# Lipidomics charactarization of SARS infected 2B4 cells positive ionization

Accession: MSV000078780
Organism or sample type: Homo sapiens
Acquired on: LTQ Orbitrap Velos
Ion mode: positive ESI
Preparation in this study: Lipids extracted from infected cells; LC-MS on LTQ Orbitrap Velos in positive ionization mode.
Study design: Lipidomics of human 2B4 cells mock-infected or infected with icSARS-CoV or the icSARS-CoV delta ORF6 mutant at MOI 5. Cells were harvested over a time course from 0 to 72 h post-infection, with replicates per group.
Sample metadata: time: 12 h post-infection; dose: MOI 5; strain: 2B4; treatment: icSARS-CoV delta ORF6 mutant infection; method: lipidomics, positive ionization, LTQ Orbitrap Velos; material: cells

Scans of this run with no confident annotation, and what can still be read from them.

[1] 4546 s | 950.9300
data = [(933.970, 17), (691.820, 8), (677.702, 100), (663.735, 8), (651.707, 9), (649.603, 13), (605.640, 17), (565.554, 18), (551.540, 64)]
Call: Ion formula probably C61H122NO5+. What was isolated is the M+2 isotope of that ion. Confidence 0.58.

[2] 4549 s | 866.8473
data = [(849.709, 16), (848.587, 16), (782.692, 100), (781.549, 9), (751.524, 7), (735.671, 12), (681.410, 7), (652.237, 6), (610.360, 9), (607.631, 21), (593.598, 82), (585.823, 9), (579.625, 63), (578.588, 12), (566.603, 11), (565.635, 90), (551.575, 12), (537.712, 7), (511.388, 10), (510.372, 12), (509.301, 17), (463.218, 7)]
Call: Ion formula probably C55H112NO5+. This scan alone may not settle the call.

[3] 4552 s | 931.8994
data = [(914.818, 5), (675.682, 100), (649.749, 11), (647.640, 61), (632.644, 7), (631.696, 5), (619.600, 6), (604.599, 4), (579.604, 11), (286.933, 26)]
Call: Ion formula probably C61H119O5+. This scan alone may not settle the call.
